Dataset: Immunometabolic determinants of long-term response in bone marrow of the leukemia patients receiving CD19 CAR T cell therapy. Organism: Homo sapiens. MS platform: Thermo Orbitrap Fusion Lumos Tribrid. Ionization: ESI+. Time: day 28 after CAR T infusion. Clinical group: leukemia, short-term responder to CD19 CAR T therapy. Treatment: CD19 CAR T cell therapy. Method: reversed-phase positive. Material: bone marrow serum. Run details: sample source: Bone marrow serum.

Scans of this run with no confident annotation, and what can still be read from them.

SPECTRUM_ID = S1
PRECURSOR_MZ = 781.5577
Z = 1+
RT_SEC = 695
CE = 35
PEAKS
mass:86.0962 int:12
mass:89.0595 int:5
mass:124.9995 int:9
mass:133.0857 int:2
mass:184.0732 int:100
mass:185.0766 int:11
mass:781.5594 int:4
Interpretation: Likely the lipid PC 36:5 (C44H78NO8P, [M+H]+). The selected precursor is its M+1 isotope peak.

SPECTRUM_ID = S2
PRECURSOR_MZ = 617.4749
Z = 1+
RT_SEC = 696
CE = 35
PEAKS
mass:69.0695 int:3 ann:C5H9+
mass:72.0809 int:2
mass:81.0695 int:2 ann:C6H9+
mass:83.0852 int:2 ann:C6H11+
mass:95.0853 int:2 ann:C7H11+
mass:97.0645 int:3 ann:C6H9O+
mass:101.0595 int:2 ann:C5H9O2+
mass:104.1065 int:2
mass:109.1008 int:3 ann:C8H13+
mass:123.0800 int:3 ann:C8H11O+
mass:123.1163 int:3 ann:C9H15+
mass:137.0957 int:2 ann:C9H13O+
mass:286.1303 int:2
mass:297.1224 int:4
mass:299.1383 int:10
mass:332.7510 int:2
mass:337.2346 int:6 ann:C18H34NaO4+
mass:339.2496 int:7 ann:C18H36NaO4+
mass:617.4738 int:100 ann:C36H66NaO6+ (precursor)
Interpretation: Likely formula C36H66O6 ([M+Na]+, ion C36H66NaO6+). This ion alone may not settle the call.

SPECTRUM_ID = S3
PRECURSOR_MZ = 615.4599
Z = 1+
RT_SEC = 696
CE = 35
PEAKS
mass:81.0697 int:4 ann:C6H9+
mass:85.1007 int:4 ann:C6H13+
mass:89.0594 int:5
mass:95.0853 int:6 ann:C7H11+
mass:97.0646 int:4 ann:C6H9O+
mass:109.0645 int:4 ann:C7H9O+
mass:117.9087 int:3
mass:123.0804 int:4 ann:C8H11O+
mass:133.0856 int:7
mass:133.1010 int:4
mass:136.1636 int:4
mass:197.8446 int:4
mass:224.8762 int:4
mass:255.1119 int:6
mass:299.1390 int:5
mass:301.1183 int:9
mass:315.1336 int:14
mass:335.2184 int:23 ann:C18H32NaO4+
mass:337.2345 int:88 ann:C18H34NaO4+
mass:400.1325 int:4
mass:402.3846 int:4
mass:473.4383 int:4
mass:615.4586 int:100 ann:C36H64NaO6+ (precursor)
Interpretation: Ion formula probably C36H64NaO6+. A better scan would help confirm this.

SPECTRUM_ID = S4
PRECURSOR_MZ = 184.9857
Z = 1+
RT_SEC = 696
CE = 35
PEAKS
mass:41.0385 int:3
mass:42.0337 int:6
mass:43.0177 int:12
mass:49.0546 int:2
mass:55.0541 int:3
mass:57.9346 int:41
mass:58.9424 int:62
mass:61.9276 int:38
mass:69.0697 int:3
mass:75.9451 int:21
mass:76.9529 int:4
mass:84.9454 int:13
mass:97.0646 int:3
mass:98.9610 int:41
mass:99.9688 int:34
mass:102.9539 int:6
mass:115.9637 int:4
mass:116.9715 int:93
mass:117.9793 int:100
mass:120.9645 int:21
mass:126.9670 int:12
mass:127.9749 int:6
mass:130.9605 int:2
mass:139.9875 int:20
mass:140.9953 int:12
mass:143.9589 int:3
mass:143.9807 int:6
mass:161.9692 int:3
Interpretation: Reads as inorganic or metal-containing ion.

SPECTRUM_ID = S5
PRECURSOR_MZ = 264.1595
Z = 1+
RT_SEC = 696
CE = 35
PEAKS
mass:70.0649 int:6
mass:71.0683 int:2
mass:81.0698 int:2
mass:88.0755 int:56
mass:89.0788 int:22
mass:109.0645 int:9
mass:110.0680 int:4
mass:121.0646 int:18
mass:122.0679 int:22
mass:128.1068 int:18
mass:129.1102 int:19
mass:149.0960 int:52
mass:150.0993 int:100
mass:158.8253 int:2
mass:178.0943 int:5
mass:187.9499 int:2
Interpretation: Likely formula C15H21NO3 ([M+H]+, ion C15H22NO3+). Some main peaks are unassigned, so the spectrum may be mixed.

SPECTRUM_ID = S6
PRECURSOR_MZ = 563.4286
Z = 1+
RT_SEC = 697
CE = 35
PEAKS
mass:247.1664 int:4
mass:339.2498 int:100 ann:C18H36NaO4+
mass:563.4267 int:30 ann:C32H60NaO6+ (precursor)
Interpretation: Ion formula probably C32H60NaO6+.

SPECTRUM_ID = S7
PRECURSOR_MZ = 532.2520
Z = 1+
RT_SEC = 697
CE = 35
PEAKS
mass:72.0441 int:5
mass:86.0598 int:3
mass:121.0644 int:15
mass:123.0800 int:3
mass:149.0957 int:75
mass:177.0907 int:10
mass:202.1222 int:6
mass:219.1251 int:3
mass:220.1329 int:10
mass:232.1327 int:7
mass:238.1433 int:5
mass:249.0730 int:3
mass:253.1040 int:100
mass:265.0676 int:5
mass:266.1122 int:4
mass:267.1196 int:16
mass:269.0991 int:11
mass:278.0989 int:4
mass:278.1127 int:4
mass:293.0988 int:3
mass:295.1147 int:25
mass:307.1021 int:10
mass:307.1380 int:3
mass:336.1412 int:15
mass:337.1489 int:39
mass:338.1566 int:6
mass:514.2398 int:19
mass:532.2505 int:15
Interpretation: Losses from the precursor: H2O to 514.2398. Tentative formulas, best first: C26H39NNaO9+ (100% of fragment height). If right, neutral C26H39NO9, [M+Na]+. Under C26H39NNaO9+: main product ions: 514.2398 C26H37NNaO8+, 338.1566 C15H25NNaO6+, 337.1489 C14H25O9+, 336.1412 C15H23NNaO6+, 307.1021 C12H19O9+, 295.1147 C13H20NaO6+, 278.0989 C12H17NNaO5+, 269.0991 C11H18NaO6+, 267.1196 C12H20NaO5+, 265.0676 C11H14NaO6+, 253.1040 C11H18NaO5+, 238.1433 C13H20NO3+, 232.1327 C14H18NO2+, 220.1329 C13H18NO2+, 202.1222 C13H16NO+, 177.0907 C11H13O2+, 149.0957 C10H13O+, 121.0644 C8H9O+, 72.0441 C3H6NO+. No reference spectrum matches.

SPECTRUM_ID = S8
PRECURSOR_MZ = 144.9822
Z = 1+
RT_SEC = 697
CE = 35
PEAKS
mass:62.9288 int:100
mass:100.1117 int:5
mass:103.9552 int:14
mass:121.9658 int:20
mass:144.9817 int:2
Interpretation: Reads as inorganic or metal-containing ion.
